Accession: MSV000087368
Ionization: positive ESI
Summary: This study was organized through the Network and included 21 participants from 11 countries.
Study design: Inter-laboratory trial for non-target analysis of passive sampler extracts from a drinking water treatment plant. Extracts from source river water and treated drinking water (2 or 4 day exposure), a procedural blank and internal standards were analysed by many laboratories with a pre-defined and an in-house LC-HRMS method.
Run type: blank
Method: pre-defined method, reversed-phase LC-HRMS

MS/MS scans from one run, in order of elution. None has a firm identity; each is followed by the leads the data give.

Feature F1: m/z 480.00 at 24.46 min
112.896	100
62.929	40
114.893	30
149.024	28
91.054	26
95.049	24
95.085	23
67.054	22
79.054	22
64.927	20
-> Reads as inorganic or metal-containing ion. A better scan would help confirm this. Confidence 0.78.

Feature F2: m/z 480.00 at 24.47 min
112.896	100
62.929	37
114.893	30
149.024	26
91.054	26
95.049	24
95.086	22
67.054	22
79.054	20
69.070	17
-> Reads as inorganic or metal-containing ion. A better scan would help confirm this. Confidence 0.78.

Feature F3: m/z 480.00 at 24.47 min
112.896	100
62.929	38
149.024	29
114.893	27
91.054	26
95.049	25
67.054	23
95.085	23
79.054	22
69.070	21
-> Reads as inorganic or metal-containing ion. A better scan would help confirm this. Confidence 0.78.

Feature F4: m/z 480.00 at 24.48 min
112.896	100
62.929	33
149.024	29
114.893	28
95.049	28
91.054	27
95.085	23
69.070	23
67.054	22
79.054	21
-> Reads as inorganic or metal-containing ion. A better scan would help confirm this. Confidence 0.78.

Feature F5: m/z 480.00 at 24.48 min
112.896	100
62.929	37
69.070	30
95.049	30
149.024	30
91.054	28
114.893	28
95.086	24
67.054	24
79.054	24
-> Reads as inorganic or metal-containing ion. A better scan would help confirm this. Confidence 0.78.

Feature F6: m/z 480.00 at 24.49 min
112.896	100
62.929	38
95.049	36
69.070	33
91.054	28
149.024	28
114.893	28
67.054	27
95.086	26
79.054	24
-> Reads as inorganic or metal-containing ion. A better scan would help confirm this. Confidence 0.78.

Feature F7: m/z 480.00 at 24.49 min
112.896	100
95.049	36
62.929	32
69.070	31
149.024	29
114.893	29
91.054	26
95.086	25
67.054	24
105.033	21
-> Reads as inorganic or metal-containing ion. A better scan would help confirm this. Confidence 0.78.

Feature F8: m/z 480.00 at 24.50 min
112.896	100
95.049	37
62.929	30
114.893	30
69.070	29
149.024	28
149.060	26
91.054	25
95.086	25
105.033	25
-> Reads as inorganic or metal-containing ion. A better scan would help confirm this. Confidence 0.78.

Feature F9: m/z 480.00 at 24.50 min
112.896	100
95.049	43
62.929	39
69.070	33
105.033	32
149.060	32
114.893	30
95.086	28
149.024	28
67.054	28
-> Reads as inorganic or metal-containing ion. A better scan would help confirm this. Confidence 0.78.

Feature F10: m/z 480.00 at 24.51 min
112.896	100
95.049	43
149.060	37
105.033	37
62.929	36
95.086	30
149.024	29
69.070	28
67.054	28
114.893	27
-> Reads as inorganic or metal-containing ion. A better scan would help confirm this. Confidence 0.78.

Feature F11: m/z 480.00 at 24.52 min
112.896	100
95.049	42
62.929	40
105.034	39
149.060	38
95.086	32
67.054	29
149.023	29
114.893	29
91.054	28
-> Reads as inorganic or metal-containing ion. A better scan would help confirm this. Confidence 0.78.

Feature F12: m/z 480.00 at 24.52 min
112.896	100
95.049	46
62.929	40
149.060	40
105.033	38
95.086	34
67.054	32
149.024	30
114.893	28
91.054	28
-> Reads as inorganic or metal-containing ion. A better scan would help confirm this. Confidence 0.78.

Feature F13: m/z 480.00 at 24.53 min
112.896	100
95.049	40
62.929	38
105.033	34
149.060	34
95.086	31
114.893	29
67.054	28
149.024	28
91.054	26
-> Reads as inorganic or metal-containing ion. A better scan would help confirm this. Confidence 0.78.

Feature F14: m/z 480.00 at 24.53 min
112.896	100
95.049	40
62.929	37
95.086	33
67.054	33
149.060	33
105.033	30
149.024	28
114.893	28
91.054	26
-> Reads as inorganic or metal-containing ion. A better scan would help confirm this. Confidence 0.78.

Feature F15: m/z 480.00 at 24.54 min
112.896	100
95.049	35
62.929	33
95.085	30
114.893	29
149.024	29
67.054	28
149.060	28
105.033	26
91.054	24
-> Reads as inorganic or metal-containing ion. A better scan would help confirm this. Confidence 0.78.
